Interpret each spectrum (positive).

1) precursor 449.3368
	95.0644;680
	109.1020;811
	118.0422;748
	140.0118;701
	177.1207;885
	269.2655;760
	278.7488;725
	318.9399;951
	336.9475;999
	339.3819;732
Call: Tentative composition C26H45N2O4+. A better scan would help confirm this. RT = 1778 s

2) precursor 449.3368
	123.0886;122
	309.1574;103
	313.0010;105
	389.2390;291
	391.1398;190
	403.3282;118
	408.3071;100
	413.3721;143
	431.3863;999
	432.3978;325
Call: Tentative composition C26H45N2O4+. A better scan would help confirm this. Much of the strong signal is not assigned to this ion. RT = 1779 s

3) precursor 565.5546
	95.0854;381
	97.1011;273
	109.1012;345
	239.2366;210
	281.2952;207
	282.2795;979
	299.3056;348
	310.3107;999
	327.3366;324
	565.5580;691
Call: Small ions: 109.1012 C8H13+, 97.1011 C7H13+, 95.0854 C7H11+. RT = 1783 s

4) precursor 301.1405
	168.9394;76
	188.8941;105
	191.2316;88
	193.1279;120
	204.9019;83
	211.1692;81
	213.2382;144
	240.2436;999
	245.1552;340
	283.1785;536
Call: Tentative composition C16H22NaO4+. A better scan would help confirm this. Much of the strong signal is not assigned to this ion. RT = 1786 s

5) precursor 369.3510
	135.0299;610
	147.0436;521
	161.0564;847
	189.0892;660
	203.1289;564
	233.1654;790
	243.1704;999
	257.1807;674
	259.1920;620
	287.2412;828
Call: Composition C27H45+; not identified further. A better scan would help confirm this. Much of the strong signal is not assigned to this ion. RT = 1787 s

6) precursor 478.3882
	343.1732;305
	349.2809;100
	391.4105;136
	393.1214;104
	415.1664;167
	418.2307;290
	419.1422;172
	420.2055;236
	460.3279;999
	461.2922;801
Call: Tentative composition C29H52NO4+. A better scan would help confirm this. Much of the strong signal is not assigned to this ion. RT = 1788 s

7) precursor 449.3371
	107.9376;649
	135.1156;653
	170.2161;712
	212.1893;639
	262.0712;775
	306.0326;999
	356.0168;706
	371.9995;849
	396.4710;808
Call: Tentative composition C26H45N2O4+. A better scan would help confirm this. RT = 1789 s

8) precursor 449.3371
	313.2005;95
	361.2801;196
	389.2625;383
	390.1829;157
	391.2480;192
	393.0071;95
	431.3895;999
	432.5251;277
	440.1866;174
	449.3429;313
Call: Tentative composition C26H45N2O4+. A better scan would help confirm this. Much of the strong signal is not assigned to this ion. RT = 1790 s

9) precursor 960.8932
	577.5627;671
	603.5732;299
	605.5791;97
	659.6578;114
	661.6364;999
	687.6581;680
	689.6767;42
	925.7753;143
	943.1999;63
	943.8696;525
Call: Composition C61H118NO6+; not identified further. Class: Glycerolipids. A better scan would help confirm this. (p = 0.98). RT = 1791 s.
Peak assignments: 943.8696 = C61H115O6+; 603.5732 = C40H75O3+

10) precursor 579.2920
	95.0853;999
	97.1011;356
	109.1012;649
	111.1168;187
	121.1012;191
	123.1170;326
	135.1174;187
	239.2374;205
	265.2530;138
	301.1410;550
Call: Tentative composition C32H44NaO8+. Another ion of the same compound would help confirm this. (p = 0.55). RT = 1794 s.
Peak assignments: 301.1410 = C16H22NaO4+; 265.2530 = C18H33O+; 239.2374 = C16H31O+; 135.1174 = C10H15+; 123.1170 = C9H15+; 121.1012 = C9H13+; 111.1168 = C8H15+; 109.1012 = C8H13+; 97.1011 = C7H13+; 95.0853 = C7H11+

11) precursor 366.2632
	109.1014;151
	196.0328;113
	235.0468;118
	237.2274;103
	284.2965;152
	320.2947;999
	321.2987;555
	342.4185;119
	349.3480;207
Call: Tentative composition C21H36NO4+. A better scan would help confirm this. RT = 1795 s

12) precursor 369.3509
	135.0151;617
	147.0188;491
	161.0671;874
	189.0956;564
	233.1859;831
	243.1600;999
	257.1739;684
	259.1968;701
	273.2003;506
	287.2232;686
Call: Composition C27H45+; not identified further. A better scan would help confirm this. Much of the strong signal is not assigned to this ion. RT = 1797 s

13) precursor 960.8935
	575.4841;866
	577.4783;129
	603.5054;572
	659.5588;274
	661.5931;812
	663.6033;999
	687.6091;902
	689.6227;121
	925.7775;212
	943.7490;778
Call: Tentative composition C61H118NO6+. Much of the strong signal is not assigned to this ion. RT = 1802 s

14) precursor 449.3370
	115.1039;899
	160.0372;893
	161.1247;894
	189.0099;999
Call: Tentative composition C26H45N2O4+. A better scan would help confirm this. RT = 1804 s

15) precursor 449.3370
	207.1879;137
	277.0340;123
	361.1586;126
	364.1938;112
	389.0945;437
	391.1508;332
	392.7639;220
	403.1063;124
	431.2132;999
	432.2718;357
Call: Tentative composition C26H45N2O4+. A better scan would help confirm this. Much of the strong signal is not assigned to this ion. RT = 1804 s

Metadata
Source: Homo sapiens
Mass spectrometer: LTQ Velos ETD
Run details: clinical group: undiagnosed disease network participant (proband or relative); method: LC-MS/MS lipidomics, positive mode; material: blood plasma
Study: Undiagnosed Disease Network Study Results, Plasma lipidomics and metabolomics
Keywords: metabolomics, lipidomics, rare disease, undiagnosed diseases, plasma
